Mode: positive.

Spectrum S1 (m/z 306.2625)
strong (>30%): 214.2165 [C13H28NO+ (loss of C3H8O3)] 306.2630 [C16H36NO4+ (precursor)]
medium (5-30%): 67.0545 [C5H7+] 81.0700 [C6H9+] 88.0756 [C4H10NO+] 95.0855 [C7H11+] 109.1011 [C8H13+ (loss of C8H23NO4)] 214.1114 223.1168 232.1220 241.1272 244.1317 253.1366 258.2423 [C15H32NO2+ (loss of CH4O2)]
Result: Best ion formula, uncertain: C16H36NO4+. A better scan would help confirm this. It comes off at 4.8 min.
Ranked candidates for C16H35NO4 [M+H]+: 3-[decyl(2,3-dihydroxypropyl)amino]propane-1,2-diol, CCCCCCCCCCN(CC(O)CO)CC(O)CO, p=6%; CCCCCCCCCC[N+]([O-])(CCO)CCOCCO (in silico), p=4%; something else, p=90%

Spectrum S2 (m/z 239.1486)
strong (>30%): 89.0597 [C4H9O2+ (loss of C6H14O4)] 133.0858 220.1296
medium (5-30%): 56.9653 93.0698 [C7H9+ (loss of C3H14O6)] 95.0854 [C7H11+ (loss of C3H12O6)] 211.1244 219.1216 229.1348
weak (<5%): 134.9962 198.0009 216.0111
Result: Tentatively pentaethylene glycol, OCCOCCOCCOCCOCCO or a related isomer (C10H22O6, [M+H]+). It comes off at 4.7 min.
Ranked candidates for C10H22O6 [M+H]+: pentaethylene glycol, OCCOCCOCCOCCOCCO, p=43%; something else, p=57%

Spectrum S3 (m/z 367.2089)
strong (>30%): 307.1866 [C16H28NaO4+ (loss of C2H4O2)] 367.2098 [C18H32NaO6+ (precursor)]
medium (5-30%): 81.0700 [C6H9+] 93.0702 [C7H9+] 95.0853 [C7H11+] 107.0854 [C8H11+] 147.1170 [C11H15+] 158.0126 200.0228 247.1668 [C14H24NaO2+ (loss of C4H8O4)] 307.1516 [C15H24NaO5+ (loss of C3H8O)] 308.1898
weak (<5%): 85.0284 [C4H5O2+] 121.1010 [C9H13+]
Result: Likely formula C18H32O6 ([M+Na]+, ion C18H32NaO6+). A better scan would help confirm this. It comes off at 4.7 min.

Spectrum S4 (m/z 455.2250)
strong (>30%): 85.0648 [C5H9O+] 95.0854 [C7H11+] 133.1011 395.2039 [C19H32NaO7+ (loss of C2H4O2)] 401.3051 402.3087 455.2242 [C21H36NaO9+ (precursor)]
medium (5-30%): 93.0699 [C7H9+] 105.0699 [C8H9+] 107.0855 [C8H11+] 119.0856 [C9H11+] 175.1481 [C13H19+] 335.1823 [C17H28NaO5+ (loss of C4H8O4)] 383.2951
Result: Likely formula C21H36O9 ([M+Na]+, ion C21H36NaO9+). It comes off at 4.7 min.

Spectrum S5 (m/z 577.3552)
strong (>30%): 505.3349 577.3558 [C27H54NaO11+ (precursor)]
medium (5-30%): 81.0698 [C6H9+] 83.0493 [C5H7O+] 87.0441 [C4H7O2+] 89.0598 [C4H9O2+] 95.0855 [C7H11+] 105.0699 [C8H9+] 119.0854 [C9H11+] 131.0854 [C10H11+] 133.0862 183.1166 [C14H15+] 201.1272 [C14H17O+] 217.1587 [C15H21O+]
Result: Best ion formula, uncertain: C27H54NaO11+. It comes off at 4.9 min.
Ranked candidates for C27H54O11 [M+Na]+: CCCCCCCCOCCOCCOCCOCCOCCOCCOCCOCCOCCC(=O)O, p=43%; something else, p=57%

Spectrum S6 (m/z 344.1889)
strong (>30%): 89.0597 133.0859
medium (5-30%): 67.0545 [C5H7+] 79.0544 [C6H7+] 81.0700 [C6H9+] 88.0394 [C3H6NO2+] 93.0698 [C7H9+] 95.0855 [C7H11+] 107.0855 [C8H11+] 121.1011 [C9H13+] 163.1482 [C12H19+ (loss of C5H11NO4S)] 177.1122 187.1484 [C14H19+ (loss of C3H11NO4S)] 327.2006
Result: Best ion formula, uncertain: C17H30NO4S+. It comes off at 4.8 min.

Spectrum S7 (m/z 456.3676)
strong (>30%): 129.0908 [C7H13O2+] 385.3100 [C26H41O2+ (loss of H9NO3)]
medium (5-30%): 73.0650 [C4H9O+] 95.0854 [C7H11+] 145.1011 [C11H13+] 159.1167 [C12H15+] 213.1637 [C16H21+] 227.1794 [C17H23+] 253.1949 323.2727 [C24H35+ (loss of C2H15NO5)] 349.2889 367.2995 [C26H39O+ (loss of H11NO4)] 386.3131 403.3204 [C26H43O3+ (loss of 2 H2O + NH3)]
Result: Tentatively CC(O)C(O)CCC(C)C1CCC2C3C(O)CC4CC(O)CCC4(C)C3CC(O)C12C or a related isomer (C26H46O5, [M+NH4]+). Likely class: Steroids and steroid derivatives. It comes off at 4.8 min.
Ranked candidates for C26H46O5 [M+NH4]+: CC(O)C(O)CCC(C)C1CCC2C3C(O)CC4CC(O)CCC4(C)C3CC(O)C12C, p=22%; CC(CCC(O)CCO)C1CCC2C3C(O)CC4CC(O)CCC4(C)C3CC(O)C12C, p=13%; something else, p=65%

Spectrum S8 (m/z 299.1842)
strong (>30%): 93.0698 [C7H9+] 105.0698 [C8H9+ (loss of C8H18O5)] 121.1011 [C9H13+ (loss of C7H14O5)] 133.1010 161.1324 [C12H17+ (loss of C4H10O5)]
medium (5-30%): 79.0544 [C6H7+] 81.0699 [C6H9+] 89.0597 [C4H9O2+] 95.0855 [C7H11+] 107.0855 [C8H11+ (loss of C8H16O5)] 109.1012 [C8H13+ (loss of C8H14O5)] 119.0855 [C9H11+ (loss of C7H16O5)] 125.0960 [C8H13O+ (loss of C8H14O4)] 179.1430 [C12H19O+ (loss of C4H8O4)]
Result: Likely formula C16H26O5 ([M+H]+, ion C16H27O5+). It comes off at 4.8 min.

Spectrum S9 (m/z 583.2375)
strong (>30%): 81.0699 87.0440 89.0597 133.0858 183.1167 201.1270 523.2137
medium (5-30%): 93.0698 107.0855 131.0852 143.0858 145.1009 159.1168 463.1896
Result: By mass alone: 159.1168 C12H15+, 145.1009 C11H13+, 143.0858 C11H11+, 131.0852 C10H11+, 107.0855 C8H11+, 93.0698 C7H9+, 89.0597 C4H9O2+, 87.0440 C4H7O2+, 81.0699 C6H9+. Commonly read as 89.0597 (polyethylene glycol unit), though other structures fit. It comes off at 4.9 min.

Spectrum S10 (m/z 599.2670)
strong (>30%): 83.0492 [C5H7O+] 89.0596 [C4H9O2+] 93.0698 [C7H9+] 95.0855 [C7H11+] 119.0855 [C9H11+] 129.0697 [C10H9+] 131.0855 [C10H11+] 143.0855 [C11H11+] 145.1012 [C11H13+] 157.1012 [C12H13+] 217.1588 [C15H21O+] 479.2239 [C23H36NaO9+ (loss of C4H8O4)] 539.2448 [C25H40NaO11+ (loss of C2H4O2)] 599.2653 [C27H44NaO13+ (precursor)]
Result: Likely formula C27H44O13 ([M+Na]+, ion C27H44NaO13+). This ion alone may not settle the call. It comes off at 4.9 min.

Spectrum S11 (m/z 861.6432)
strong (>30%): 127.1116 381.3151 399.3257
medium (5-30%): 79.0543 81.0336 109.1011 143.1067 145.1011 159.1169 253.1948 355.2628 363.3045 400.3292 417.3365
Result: By mass alone: 159.1169 C12H15+, 145.1011 C11H13+, 143.1067 C8H15O2+, 127.1116 C8H15O+, 109.1011 C8H13+, 81.0336 C5H5O+, 79.0543 C6H7+. It comes off at 4.9 min.

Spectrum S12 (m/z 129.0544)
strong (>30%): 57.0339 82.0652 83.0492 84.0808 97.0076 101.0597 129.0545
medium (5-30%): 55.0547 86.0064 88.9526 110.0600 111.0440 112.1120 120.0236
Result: Mass differences fit H2O to 111.0440, CO to 101.0597, CH2O2 to 83.0492, C2H2O3 to 55.0547. By mass alone: 111.0440 C6H7O2+, 101.0597 C5H9O2+, 83.0492 C5H7O+, 57.0339 C3H5O+, 55.0547 C4H7+. It comes off at 4.7 min.

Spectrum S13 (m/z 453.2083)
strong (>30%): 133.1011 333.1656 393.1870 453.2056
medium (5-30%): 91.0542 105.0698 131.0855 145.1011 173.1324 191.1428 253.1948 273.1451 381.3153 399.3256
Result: Candidate ion formulas, none certain: C21H34NaO9+ 0.16. Mass differences fit C2H4O2 to 393.1870, C6H12O6 to 273.1451. By mass alone: 173.1324 C13H17+, 145.1011 C11H13+, 131.0855 C10H11+, 105.0698 C8H9+, 91.0542 C7H7+. Commonly read as 91.0542 (benzyl or tropylium), though other structures fit. It comes off at 4.9 min.

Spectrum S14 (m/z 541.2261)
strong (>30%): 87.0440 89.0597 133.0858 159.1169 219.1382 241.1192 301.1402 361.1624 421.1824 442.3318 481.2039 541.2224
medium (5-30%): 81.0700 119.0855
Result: Mass differences fit C2H4O2 to 481.2039, C6H12O6 to 361.1624. By mass alone: 159.1169 C12H15+, 119.0855 C9H11+, 89.0597 C4H9O2+, 87.0440 C4H7O2+, 81.0700 C6H9+. Commonly read as 89.0597 (polyethylene glycol unit), though other structures fit. It comes off at 4.7 min.

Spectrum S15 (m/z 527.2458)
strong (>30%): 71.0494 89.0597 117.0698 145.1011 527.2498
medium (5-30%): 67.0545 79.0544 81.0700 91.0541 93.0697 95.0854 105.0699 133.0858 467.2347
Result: Candidate ion formulas, none certain: C24H40NaO11+ 0.38. By mass alone: 145.1011 C11H13+, 117.0698 C9H9+, 105.0699 C8H9+, 95.0854 C7H11+, 93.0697 C7H9+, 91.0541 C7H7+, 89.0597 C4H9O2+, 81.0700 C6H9+, 79.0544 C6H7+, 71.0494 C4H7O+, 67.0545 C5H7+. Commonly read as 91.0541 (benzyl or tropylium), 89.0597 (polyethylene glycol unit), though other structures fit. It comes off at 4.7 min.

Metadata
Species: Homo sapiens
Instrument: Q Exactive
Study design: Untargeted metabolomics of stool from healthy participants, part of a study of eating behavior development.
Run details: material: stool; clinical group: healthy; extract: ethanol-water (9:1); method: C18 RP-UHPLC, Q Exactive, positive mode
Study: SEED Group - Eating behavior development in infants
